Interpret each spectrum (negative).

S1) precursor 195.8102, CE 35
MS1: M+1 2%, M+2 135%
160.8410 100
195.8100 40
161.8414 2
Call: Reads as inorganic or metal-containing ion. Retention 2.3 min.

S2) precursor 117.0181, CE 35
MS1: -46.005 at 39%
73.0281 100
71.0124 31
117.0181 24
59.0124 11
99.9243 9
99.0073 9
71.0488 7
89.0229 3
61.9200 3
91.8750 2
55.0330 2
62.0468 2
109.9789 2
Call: Losses from the precursor: CO2 to 73.0281, CH2O2 to 71.0124. Retention 3.2 min.

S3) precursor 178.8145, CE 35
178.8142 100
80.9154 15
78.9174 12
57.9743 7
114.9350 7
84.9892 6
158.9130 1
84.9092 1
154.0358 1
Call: Reads as inorganic or metal-containing ion. Retention 2.5 min.

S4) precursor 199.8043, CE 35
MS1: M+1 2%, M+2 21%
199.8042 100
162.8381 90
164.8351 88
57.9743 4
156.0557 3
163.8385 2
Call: Reads as inorganic or metal-containing ion. This scan alone may not settle the call. Retention 2.1 min.

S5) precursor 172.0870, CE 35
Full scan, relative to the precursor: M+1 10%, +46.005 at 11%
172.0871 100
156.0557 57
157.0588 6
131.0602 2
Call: Tentative composition C10H10N3-. Retention 3.5 min.

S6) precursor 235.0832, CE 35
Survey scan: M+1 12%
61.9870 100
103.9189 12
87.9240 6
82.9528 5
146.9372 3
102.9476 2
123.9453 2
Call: Reads as inorganic or metal-containing ion. This scan alone may not settle the call. Retention 3.2 min.

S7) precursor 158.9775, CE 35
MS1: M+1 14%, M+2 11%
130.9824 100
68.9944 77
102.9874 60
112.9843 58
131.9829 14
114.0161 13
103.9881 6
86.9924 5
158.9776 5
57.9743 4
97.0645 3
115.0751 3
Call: Reads as inorganic or metal-containing ion. Retention 3.5 min.

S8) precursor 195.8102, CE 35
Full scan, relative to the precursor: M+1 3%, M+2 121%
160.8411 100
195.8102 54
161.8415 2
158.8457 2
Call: Reads as inorganic or metal-containing ion. Retention 3.4 min.

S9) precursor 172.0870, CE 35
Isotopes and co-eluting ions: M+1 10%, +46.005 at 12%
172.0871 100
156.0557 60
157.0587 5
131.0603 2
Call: Tentative composition C10H10N3-. Retention 3.1 min.

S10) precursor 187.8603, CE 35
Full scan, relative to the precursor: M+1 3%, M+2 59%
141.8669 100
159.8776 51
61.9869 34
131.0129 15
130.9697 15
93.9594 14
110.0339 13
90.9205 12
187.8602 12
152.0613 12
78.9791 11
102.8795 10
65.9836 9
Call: Reads as inorganic or metal-containing ion. Retention 2.6 min.

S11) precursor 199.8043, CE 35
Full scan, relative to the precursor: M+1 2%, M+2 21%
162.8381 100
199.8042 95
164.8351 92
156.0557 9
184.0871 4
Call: Reads as inorganic or metal-containing ion. This scan alone may not settle the call. Retention 3.4 min.

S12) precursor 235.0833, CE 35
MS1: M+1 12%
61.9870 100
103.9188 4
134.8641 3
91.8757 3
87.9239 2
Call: Reads as inorganic or metal-containing ion. This scan alone may not settle the call. Retention 2.5 min.

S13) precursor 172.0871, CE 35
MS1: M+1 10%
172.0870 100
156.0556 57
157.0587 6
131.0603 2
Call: Tentative composition C10H10N3-. Retention 2.1 min.

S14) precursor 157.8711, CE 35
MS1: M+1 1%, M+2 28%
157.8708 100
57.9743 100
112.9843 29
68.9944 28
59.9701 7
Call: Reads as inorganic or metal-containing ion. Retention 2.0 min.

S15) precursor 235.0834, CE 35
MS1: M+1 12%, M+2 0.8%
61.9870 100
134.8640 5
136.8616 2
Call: Reads as inorganic or metal-containing ion. Retention 1.9 min.

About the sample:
Mass spectrometer: Thermo Q Exactive Orbitrap
Study design: Retinal metabolite changes in transgenic Xenopus laevis after optic nerve crush injury, compared with sham surgery and uninjured contralateral controls. Retinas were sampled 12 and 27 days after injury, with pooled retinas per sample.
Run type: pooled QC
This injection: chromatography: HILIC; Thermo Accucore Amide HILIC (150 x 2.1mm, 2.6um); material: Eye tissue
Dataset: Metabolomic analysis of Axon Regeneration in Xenopus laevis Retina
